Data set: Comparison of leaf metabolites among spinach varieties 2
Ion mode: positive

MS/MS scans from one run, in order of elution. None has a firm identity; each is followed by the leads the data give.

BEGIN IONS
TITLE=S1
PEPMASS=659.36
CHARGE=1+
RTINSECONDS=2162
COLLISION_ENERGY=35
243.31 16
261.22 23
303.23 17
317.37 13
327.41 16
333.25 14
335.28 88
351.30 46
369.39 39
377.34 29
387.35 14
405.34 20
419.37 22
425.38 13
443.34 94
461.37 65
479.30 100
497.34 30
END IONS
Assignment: Ion formula probably C33H55O13+. This spectrum alone may not be enough to confirm it.

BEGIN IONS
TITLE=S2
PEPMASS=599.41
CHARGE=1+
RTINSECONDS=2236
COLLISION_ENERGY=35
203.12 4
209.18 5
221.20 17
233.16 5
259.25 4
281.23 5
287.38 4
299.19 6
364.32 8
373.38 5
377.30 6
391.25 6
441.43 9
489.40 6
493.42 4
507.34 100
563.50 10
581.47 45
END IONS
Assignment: Ion formula probably C40H55O4+. This spectrum alone may not be enough to confirm it. Confidence 0.80.

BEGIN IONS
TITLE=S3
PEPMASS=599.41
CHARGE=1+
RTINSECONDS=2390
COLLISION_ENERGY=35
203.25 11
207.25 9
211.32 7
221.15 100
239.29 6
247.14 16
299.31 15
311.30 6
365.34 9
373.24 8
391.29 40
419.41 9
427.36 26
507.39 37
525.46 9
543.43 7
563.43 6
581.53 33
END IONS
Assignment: Ion formula probably C40H55O4+. This spectrum alone may not be enough to confirm it.

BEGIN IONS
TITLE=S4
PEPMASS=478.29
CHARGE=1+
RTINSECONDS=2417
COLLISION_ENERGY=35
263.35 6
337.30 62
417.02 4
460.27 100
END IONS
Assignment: Ion formula probably C23H45NO7P+. This spectrum alone may not be enough to confirm it.

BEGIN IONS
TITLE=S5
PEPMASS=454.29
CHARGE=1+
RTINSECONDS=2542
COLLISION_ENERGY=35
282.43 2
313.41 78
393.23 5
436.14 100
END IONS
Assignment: Ion formula probably C21H45NO7P+. This spectrum alone may not be enough to confirm it.

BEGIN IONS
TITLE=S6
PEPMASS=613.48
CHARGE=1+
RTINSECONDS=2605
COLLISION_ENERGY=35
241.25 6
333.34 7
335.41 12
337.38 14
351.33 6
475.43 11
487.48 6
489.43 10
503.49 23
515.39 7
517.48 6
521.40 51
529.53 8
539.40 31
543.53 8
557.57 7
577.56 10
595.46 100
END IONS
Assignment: Ion formula probably C39H65O5+. This spectrum alone may not be enough to confirm it. The spectrum may be mixed.

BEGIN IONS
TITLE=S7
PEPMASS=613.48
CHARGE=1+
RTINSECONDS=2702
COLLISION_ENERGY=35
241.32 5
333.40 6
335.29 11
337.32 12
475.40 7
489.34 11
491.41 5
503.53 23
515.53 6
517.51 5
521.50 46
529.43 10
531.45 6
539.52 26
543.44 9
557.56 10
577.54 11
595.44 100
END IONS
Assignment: Ion formula probably C39H65O5+. This spectrum alone may not be enough to confirm it.

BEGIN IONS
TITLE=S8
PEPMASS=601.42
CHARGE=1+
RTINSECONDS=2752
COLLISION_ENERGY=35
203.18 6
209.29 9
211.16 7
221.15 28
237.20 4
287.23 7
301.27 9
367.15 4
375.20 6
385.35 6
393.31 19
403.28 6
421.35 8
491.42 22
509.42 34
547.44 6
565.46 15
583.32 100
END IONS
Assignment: Ion formula probably C40H57O4+. This spectrum alone may not be enough to confirm it.

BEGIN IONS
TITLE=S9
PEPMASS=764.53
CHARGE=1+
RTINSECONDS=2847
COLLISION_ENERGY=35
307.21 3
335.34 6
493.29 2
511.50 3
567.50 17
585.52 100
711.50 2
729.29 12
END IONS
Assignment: Ion formula probably C43H75NO8P+. This spectrum alone may not be enough to confirm it. Confidence 0.65.

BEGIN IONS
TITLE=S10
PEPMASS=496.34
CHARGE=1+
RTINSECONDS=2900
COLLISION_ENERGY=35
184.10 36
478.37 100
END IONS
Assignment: Ion formula probably C24H51NO7P+. This spectrum alone may not be enough to confirm it.

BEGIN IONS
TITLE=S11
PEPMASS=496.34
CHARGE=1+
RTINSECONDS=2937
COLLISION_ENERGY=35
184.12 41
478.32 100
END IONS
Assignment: Ion formula probably C24H51NO7P+. This spectrum alone may not be enough to confirm it.

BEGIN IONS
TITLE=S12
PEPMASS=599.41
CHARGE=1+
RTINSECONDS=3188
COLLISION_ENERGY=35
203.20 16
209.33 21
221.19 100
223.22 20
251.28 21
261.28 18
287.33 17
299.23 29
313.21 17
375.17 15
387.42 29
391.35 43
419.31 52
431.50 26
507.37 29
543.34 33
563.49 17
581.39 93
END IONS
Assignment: Ion formula probably C40H55O4+. This spectrum alone may not be enough to confirm it.

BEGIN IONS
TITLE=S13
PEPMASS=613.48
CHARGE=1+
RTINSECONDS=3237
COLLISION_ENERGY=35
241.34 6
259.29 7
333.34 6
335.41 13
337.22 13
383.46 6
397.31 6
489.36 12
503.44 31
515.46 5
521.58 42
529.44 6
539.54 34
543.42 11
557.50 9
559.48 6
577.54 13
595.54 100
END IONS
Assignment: Ion formula probably C39H65O5+. This spectrum alone may not be enough to confirm it.

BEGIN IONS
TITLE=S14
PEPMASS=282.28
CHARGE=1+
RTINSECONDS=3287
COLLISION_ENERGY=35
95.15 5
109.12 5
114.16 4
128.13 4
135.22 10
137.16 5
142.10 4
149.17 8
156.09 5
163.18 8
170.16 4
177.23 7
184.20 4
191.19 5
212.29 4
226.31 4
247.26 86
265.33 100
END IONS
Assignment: Ion formula probably C18H36NO+. This spectrum alone may not be enough to confirm it.
